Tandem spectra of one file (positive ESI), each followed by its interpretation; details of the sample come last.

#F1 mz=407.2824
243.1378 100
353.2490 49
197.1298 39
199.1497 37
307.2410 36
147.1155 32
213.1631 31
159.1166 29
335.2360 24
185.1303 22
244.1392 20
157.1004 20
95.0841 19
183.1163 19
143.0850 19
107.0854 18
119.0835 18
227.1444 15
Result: [M+H]+ of C24H38O5; best candidate, uncertain: 3-alpha-7-beta-12-keto, CC(CCC(=O)O)C1CCC2C3C(O)CC4CC(O)CCC4(C)C3CC(=O)C12C. Observed at 295 s.

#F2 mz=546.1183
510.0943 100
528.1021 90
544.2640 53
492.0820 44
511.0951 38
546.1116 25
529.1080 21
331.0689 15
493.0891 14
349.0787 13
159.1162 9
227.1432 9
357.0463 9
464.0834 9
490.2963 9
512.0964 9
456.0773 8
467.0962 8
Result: Likely formula C27H19N3O10 ([M+H]+, ion C27H20N3O10+). (p = 0.83). Observed at 297 s.
Peaks: 546.1116: precursor | 528.1021: C27H18N3O9+ loss of H2O | 493.0891: C27H15N3O7+• | 492.0820: C27H14N3O7+ loss of 3 H2O | 464.0834: C26H14N3O6+ loss of CH6O4 | 349.0787: C19H13N2O5+ | 331.0689: C19H11N2O4+
Possible structures for C27H19N3O10 [M+H]+ (probability): O=C(O)c1cc(N=C2C=C(Nc3ccc(O)c(C(=O)O)c3)C(=Nc3ccc(O)c(C(=O)O)c3)C=C2O)ccc1O, p=16% | something else, p=84%

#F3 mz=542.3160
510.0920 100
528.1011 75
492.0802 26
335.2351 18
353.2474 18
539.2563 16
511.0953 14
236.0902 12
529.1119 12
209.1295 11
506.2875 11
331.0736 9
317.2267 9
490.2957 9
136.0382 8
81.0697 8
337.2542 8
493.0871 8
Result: Losses from the precursor: 2 H2O to 506.2875. Small ions: 81.0697 C6H9+. Observed at 297 s.

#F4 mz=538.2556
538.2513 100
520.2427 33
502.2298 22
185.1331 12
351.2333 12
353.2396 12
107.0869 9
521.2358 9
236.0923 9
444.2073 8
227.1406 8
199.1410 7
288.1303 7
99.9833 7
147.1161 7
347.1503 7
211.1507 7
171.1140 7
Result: Losses from the precursor: 2 H2O to 502.2298. Small ions: 147.1161 C11H15+. Observed at 297 s.

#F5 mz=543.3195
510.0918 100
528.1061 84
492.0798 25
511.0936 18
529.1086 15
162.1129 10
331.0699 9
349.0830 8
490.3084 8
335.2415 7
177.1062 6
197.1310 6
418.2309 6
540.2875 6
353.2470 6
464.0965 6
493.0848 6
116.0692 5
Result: Small ions: 116.0692 C5H10NO2+. Observed at 299 s.

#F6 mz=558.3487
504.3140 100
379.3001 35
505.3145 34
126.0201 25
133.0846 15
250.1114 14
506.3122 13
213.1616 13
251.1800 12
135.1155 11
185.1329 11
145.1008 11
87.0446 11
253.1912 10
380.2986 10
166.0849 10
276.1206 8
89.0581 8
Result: Tentatively CC(CCCC(C)C1CCC2C3C(O)CC4CC(O)CCC4(C)C3CC(O)C12C)C(=O)NCCS(=O)(=O)O or a related isomer (C29H51NO7S, [M+H]+). (p = 0.51). Observed at 301 s.
Peaks: 506.3122: C25H48NO7S+ loss of C4H4 | 504.3140: C29H46NO4S+ loss of 3 H2O | 380.2986: C19H42NO6+ | 379.3001: C24H43OS+ | 276.1206: C15H18NO4+ | 251.1800: C16H27S+ | 213.1616: C16H21+ | 166.0849: C9H12NO2+ | 145.1008: C11H13+ | 135.1155: C10H15+ | 126.0201: C2H8NO3S+ | 87.0446: C4H7O2+
Possible structures for C29H51NO7S [M+H]+ (probability): CC(CCCC(C)C1CCC2C3C(O)CC4CC(O)CCC4(C)C3CC(O)C12C)C(=O)NCCS(=O)(=O)O, p=30% | CC(CCCC(C)C1CCC2C3C(O)CC4CC(O)CC(O)C4(C)C3CCC12C)C(=O)NCCS(=O)(=O)O, p=12% | something else, p=58%

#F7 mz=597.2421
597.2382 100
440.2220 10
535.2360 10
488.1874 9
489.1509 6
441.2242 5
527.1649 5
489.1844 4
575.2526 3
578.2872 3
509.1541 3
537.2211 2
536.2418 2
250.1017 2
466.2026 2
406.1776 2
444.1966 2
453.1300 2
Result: Likely para-Hydroxyatorvastatin, CC(C)c1c(C(=O)Nc2ccc(O)cc2)c(-c2ccccc2)c(-c2ccc(F)cc2)n1CCC(O)CC(O)CC(=O)O (C33H35FN2O6, [M+Na]+). Another ion of the same compound would help confirm this. (p = 0.78). Observed at 301 s.
Peaks: 597.2382: precursor | 537.2211: C32H34NaO6+ loss of CHFN2 | 535.2360: C32H33FN2NaO3+ loss of CH2O3 | 527.1649: C29H27FNNaO6+• | 250.1017: C17H13FN+

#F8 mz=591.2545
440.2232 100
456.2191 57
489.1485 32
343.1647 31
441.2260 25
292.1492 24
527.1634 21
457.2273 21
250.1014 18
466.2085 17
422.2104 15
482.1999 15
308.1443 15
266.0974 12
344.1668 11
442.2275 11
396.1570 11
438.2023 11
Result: Tentatively CC(C)c1c(C(=O)Nc2ccc(O)cc2O)c(-c2ccccc2)c(-c2ccc(F)cc2)n1CCC(O)CC(O)CC(=O)O or a related isomer (C33H35FN2O7, [M+H]+). (p = 0.51). Observed at 302 s.
Peaks: 308.1443: C20H19FNO+ | 292.1492: C20H19FN+ | 266.0974: C17H13FNO+ | 250.1014: C17H13FN+
Possible structures for C33H35FN2O7 [M+H]+ (probability): CC(C)c1c(C(=O)Nc2ccc(O)cc2O)c(-c2ccccc2)c(-c2ccc(F)cc2)n1CCC(O)CC(O)CC(=O)O, p=38% | something else, p=62%

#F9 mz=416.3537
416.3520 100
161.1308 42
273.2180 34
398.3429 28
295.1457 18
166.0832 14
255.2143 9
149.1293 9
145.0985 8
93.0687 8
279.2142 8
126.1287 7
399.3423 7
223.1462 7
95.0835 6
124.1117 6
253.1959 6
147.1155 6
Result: [M+H]+ of C27H45NO2; best candidate, uncertain: Tomatidine, CC1CCC2(NC1)OC1CC3C4CCC5CC(O)CCC5(C)C4CCC3(C)C1C2C. Observed at 302 s.

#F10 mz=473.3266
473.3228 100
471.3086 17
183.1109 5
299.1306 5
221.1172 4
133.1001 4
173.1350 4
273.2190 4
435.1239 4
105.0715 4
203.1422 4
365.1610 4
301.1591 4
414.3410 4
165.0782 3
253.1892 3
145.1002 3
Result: Small ions: 145.1002 C11H13+, 133.1001 C10H13+. Observed at 303 s.

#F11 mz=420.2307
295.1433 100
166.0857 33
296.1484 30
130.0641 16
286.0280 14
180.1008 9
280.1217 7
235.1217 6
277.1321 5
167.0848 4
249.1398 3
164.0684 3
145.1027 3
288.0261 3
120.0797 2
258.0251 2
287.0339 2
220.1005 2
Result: Ion formula probably C25H30N3O3+. (p = 0.61). Observed at 304 s.
Peaks: 295.1433: C18H19N2O2+ | 277.1321: C18H17N2O+ | 235.1217: C16H15N2+ | 180.1008: C10H14NO2+ | 166.0857: C9H12NO2+ | 130.0641: C9H8N+

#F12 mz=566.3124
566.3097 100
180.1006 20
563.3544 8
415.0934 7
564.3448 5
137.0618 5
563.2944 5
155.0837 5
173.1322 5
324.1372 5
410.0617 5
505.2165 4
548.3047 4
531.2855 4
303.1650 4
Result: Ion formula C31H45NNaO7+; adduct and structure open. Another ion of the same compound would help confirm this. Observed at 306 s.

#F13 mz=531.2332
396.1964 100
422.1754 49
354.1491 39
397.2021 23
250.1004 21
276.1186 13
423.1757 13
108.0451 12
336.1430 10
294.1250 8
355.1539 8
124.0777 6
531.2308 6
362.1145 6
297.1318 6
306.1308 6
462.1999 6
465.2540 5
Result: Ion formula probably C31H32FN2O5+. (p = 0.58). Observed at 311 s.
Peaks: 531.2308: precursor | 423.1757: C29H24FO2+ | 396.1964: C24H27FNO3+ | 362.1145: C22H17FNO3+ | 336.1430: C20H20N2O3+• | 306.1308: C16H20NO5+ | 276.1186: C19H15FN+ | 250.1004: C17H13FN+ | 108.0451: C3H7FNO2+

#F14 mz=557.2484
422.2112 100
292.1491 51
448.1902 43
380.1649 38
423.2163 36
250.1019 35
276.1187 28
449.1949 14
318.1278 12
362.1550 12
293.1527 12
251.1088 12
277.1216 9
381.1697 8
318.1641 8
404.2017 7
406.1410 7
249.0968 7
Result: Tentatively O-Hydroxyatorvastatin lactone, CC(C)c1c(C(=O)Nc2ccccc2O)c(-c2ccccc2)c(-c2ccc(F)cc2)n1CCC1CC(O)CC(=O)O1 or a related isomer (C33H33FN2O5, [M+H]+). (p = 0.50). Observed at 319 s.
Peaks: 404.2017: C26H27FNO2+ | 362.1550: C23H21FNO2+ | 318.1641: C22H21FN+ | 292.1491: C20H19FN+ | 251.1088: C17H14FN+• | 250.1019: C17H13FN+
Possible structures for C33H33FN2O5 [M+H]+ (probability): O-Hydroxyatorvastatin lactone, CC(C)c1c(C(=O)Nc2ccccc2O)c(-c2ccccc2)c(-c2ccc(F)cc2)n1CCC1CC(O)CC(=O)O1, p=14% | P-Hydroxyatorvastatin lactone, CC(C)c1c(C(=O)Nc2ccc(O)cc2)c(-c2ccccc2)c(-c2ccc(F)cc2)n1CCC1CC(O)CC(=O)O1, p=9% | something else, p=77%

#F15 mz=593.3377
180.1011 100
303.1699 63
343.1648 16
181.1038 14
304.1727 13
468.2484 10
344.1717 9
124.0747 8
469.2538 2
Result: [M+H]+ of C33H44N4O6; best candidate, uncertain: Urobilinogen, CCC1=C(C)C(Cc2[nH]c(Cc3[nH]c(CC4NC(=O)C(C)=C4CC)c(C)c3CCC(=O)O)c(CCC(=O)O)c2C)NC1=O. Class: Tetrapyrroles and derivatives. (p = 0.65). Observed at 322 s.
Peaks: 344.1717: C22H22N3O+ | 303.1699: C17H23N2O3+ | 180.1011: C10H14NO2+ | 124.0747: C7H10NO+
Possible structures for C33H44N4O6 [M+H]+ (probability): Urobilinogen, CCC1=C(C)C(Cc2[nH]c(Cc3[nH]c(CC4NC(=O)C(C)=C4CC)c(C)c3CCC(=O)O)c(CCC(=O)O)c2C)NC1=O, p=65% | CCC1=C(C)C(Cc2[nH]c(Cc3[nH]c(CC4NC(=O)C(CC)=C4C)c(C)c3CCC(=O)O)c(CCC(=O)O)c2C)NC1=O, p=6% | something else, p=29%

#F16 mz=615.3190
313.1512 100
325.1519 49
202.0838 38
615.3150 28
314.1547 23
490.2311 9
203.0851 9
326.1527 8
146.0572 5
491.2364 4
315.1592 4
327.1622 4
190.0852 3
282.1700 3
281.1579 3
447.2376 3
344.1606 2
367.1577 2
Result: [M+Na]+ of C33H44N4O6; best candidate, uncertain: Urobilinogen, CCC1=C(C)C(Cc2[nH]c(Cc3[nH]c(CC4NC(=O)C(C)=C4CC)c(C)c3CCC(=O)O)c(CCC(=O)O)c2C)NC1=O. (p = 0.55). Observed at 323 s.
Peaks: 615.3150: precursor | 146.0572: C7H9NNaO+
Possible structures for C33H44N4O6 [M+Na]+ (probability): Urobilinogen, CCC1=C(C)C(Cc2[nH]c(Cc3[nH]c(CC4NC(=O)C(C)=C4CC)c(C)c3CCC(=O)O)c(CCC(=O)O)c2C)NC1=O, p=55% | CCC1=C(C)C(Cc2[nH]c(Cc3[nH]c(CC4NC(=O)C(CC)=C4C)c(C)c3CCC(=O)O)c(CCC(=O)O)c2C)NC1=O, p=16% | something else, p=29%

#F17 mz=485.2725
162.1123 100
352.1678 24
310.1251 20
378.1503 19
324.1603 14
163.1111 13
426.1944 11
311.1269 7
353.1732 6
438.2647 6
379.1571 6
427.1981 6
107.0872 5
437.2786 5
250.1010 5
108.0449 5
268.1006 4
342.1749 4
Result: Losses from the precursor: C3H9N to 426.1944. Small ions: 162.1123 C7H16NO3+. Observed at 325 s.

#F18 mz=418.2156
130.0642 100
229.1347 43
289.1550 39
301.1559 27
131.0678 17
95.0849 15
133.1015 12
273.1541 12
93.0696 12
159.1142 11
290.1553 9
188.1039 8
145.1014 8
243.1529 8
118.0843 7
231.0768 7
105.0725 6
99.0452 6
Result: Likely formula C25H27N3O3 ([M+H]+, ion C25H28N3O3+). (p = 0.84). Observed at 327 s.
Peaks: 301.1559: C22H21O+ | 133.1015: C10H13+ | 130.0642: C9H8N+ | 95.0849: C7H11+ | 93.0696: C7H9+

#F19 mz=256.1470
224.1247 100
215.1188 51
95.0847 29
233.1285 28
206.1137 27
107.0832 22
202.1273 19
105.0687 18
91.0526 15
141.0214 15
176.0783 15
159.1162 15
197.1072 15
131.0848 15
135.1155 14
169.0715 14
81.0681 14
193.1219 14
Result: Small ions: 135.1155 C10H15+, 105.0687 C8H9+, 95.0847 C7H11+. Observed at 330 s.

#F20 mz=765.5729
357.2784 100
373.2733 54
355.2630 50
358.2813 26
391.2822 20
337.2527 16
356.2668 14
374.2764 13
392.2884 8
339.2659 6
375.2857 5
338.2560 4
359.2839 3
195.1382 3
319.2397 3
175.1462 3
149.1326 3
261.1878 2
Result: Ion formula probably C48H77O7+. (p = 0.76). Observed at 337 s.
Peaks: 391.2822: C24H39O4+ | 375.2857: C24H39O3+ | 373.2733: C24H37O3+ | 357.2784: C24H37O2+ | 355.2630: C24H35O2+ | 339.2659: C24H35O+ | 337.2527: C24H33O+

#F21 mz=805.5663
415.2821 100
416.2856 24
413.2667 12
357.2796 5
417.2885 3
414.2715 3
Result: Ion formula probably C48H78NaO8+. Class: Steroids and steroid derivatives. (p = 0.64). Observed at 337 s.
Peaks: 413.2667: C26H37O4+
Possible structures for C48H78O8 [M+Na]+ (probability): CC(CCC(=O)OC1CCC2(C)C(C1)CC(O)C1C2CC(O)C2(C)C(C(C)CCC(=O)O)CCC12)C1CCC2C3CCC4CC(O)CCC4(C)C3CC(O)C12C, p=13% | CC(CCC(=O)OC1CCC2(C)C(C1)CC(O)C1C2CC(O)C2(C)C(C(C)CCC(=O)O)CCC12)C1CCC2C3C(O)CC4CC(O)CCC4(C)C3CCC12C, p=11% | something else, p=76%

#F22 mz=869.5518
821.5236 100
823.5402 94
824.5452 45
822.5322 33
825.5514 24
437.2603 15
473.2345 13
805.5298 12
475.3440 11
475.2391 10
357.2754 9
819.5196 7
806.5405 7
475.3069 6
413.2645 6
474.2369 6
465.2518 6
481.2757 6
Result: Losses from the precursor: CO2 to 825.5514, CH2O2 to 823.5402, CH2O2 + H2O to 805.5298. Observed at 338 s.

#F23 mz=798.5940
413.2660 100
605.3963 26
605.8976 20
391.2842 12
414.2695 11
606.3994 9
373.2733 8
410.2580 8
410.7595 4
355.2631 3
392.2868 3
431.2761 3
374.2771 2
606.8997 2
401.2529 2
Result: Ion formula probably C48H80NO8+. Another ion of the same compound would help confirm this. (p = 0.71). Observed at 340 s.
Peaks: 413.2660: C26H37O4+ | 373.2733: C24H37O3+

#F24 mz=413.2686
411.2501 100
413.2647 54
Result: Ion formula C24H38NaO4+; adduct and structure open. A better scan would help confirm this. Observed at 344 s.

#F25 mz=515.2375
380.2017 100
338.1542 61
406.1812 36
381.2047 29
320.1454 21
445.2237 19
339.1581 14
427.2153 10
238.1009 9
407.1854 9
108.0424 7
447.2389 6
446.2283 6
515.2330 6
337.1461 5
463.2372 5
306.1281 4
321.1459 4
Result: Likely formula C31H31FN2O4 ([M+H]+, ion C31H32FN2O4+). (p = 0.83). Observed at 344 s.
Peaks: 515.2330: precursor | 380.2017: C24H27FNO2+ | 306.1281: C20H17FNO+ | 238.1009: C16H13FN+
Possible structures for C31H31FN2O4 [M+H]+ (probability): CC(C)c1c(C(=O)Nc2ccc(O)cc2)c(-c2ccccc2)c(-c2ccc(F)cc2)n1CCCCC(=O)O (in silico), p=16% | something else, p=84%

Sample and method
Organism or sample type: Homo sapiens
Instrument: maXis
Preparation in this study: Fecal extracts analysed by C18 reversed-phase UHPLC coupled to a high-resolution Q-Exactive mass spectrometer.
Material: feces
Clinical group: ulcerative colitis
Dataset: IBD Severity Part 2 Human Samples
Keywords: Human, IBD, Fecal, Serum
